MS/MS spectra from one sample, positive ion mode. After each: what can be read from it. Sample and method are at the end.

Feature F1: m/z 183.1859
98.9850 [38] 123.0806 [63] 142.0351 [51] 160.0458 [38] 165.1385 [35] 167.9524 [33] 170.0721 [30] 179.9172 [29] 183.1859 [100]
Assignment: Best ion formula, uncertain: C11H23N2+. A better scan would help confirm this. Some main peaks are unassigned, so the spectrum may be mixed. The spectrum may be mixed. Retention 0.1 min. Energy setting: 30.

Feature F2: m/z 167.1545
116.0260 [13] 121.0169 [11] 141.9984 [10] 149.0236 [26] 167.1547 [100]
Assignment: Best ion formula, uncertain: C10H19N2+. The spectrum may be mixed. Retention 0.1 min. Energy setting: 30.

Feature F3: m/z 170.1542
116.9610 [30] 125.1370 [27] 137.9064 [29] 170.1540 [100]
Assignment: Best ion formula, uncertain: C10H20NO+. A better scan would help confirm this. The spectrum may be mixed. Retention 0.1 min. Energy setting: 30.

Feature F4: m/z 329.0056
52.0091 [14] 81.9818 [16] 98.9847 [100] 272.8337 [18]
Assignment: Reads as inorganic or metal-containing ion. (p = 0.65). Retention 0.1 min. Energy setting: 30.

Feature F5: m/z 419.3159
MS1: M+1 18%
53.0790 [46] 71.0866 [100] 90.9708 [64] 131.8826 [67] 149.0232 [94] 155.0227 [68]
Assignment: Best ion formula, uncertain: C26H43O4+. A better scan would help confirm this. Some main peaks are unassigned, so the spectrum may be mixed. Retention 0.1 min. Energy setting: 30.

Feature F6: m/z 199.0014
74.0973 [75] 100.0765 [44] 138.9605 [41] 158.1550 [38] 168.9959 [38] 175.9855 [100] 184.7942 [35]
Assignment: Reads as inorganic or metal-containing ion. A better scan would help confirm this. (p = 0.78) The spectrum may be mixed. Retention 0.1 min. Energy setting: 30.

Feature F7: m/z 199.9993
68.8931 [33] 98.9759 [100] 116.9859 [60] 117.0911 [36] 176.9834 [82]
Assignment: Reads as inorganic or metal-containing ion. (p = 0.80) The spectrum may be mixed. Retention 0.1 min. Energy setting: 30.

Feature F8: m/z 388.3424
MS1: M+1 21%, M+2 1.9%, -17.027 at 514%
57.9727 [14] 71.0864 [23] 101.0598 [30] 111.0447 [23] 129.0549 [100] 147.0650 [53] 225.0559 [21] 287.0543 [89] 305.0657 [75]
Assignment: [M+NH4]+ of C22H42O4; best candidate, uncertain: Di(2-ethylhexyl) adipate, CCCCC(CC)COC(=O)CCCCC(=O)OCC(CC)CCCC. (p = 0.52). Retention 0.2 min. Energy setting: 30.
Peak assignments: 147.0650 = C6H11O4+; 129.0549 = C6H9O3+; 111.0447 = C6H7O2+; 101.0598 = C5H9O2+; 71.0864 = C5H11+
Candidates for C22H42O4 [M+NH4]+, with the chance of each: Di(2-ethylhexyl) adipate, CCCCC(CC)COC(=O)CCCCC(=O)OCC(CC)CCCC: 0.52; dioctan-2-yl hexanedioate, CCCCCCC(C)OC(=O)CCCCC(=O)OC(C)CCCCCC: 0.09; 6-hexadecan-7-yloxy-6-oxohexanoic acid, CCCCCCCCCC(CCCCCC)OC(=O)CCCCC(=O)O: 0.08; Dioctyl adipate, CCCCCCCCOC(=O)CCCCC(=O)OCCCCCCCC: 0.05; not listed: 0.26

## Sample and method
Sample origin: Homo sapiens
Acquired on: Thermo Q Exactive Orbitrap
Run details: material: whole blood; extract: methanol; method: reversed-phase C18, positive mode; clinical group: healthy control; chromatography: Reversed phase; Phenomenex Kinetex C18 (30 x 2.1mm,1.7um); disease state: Healthy control
Study: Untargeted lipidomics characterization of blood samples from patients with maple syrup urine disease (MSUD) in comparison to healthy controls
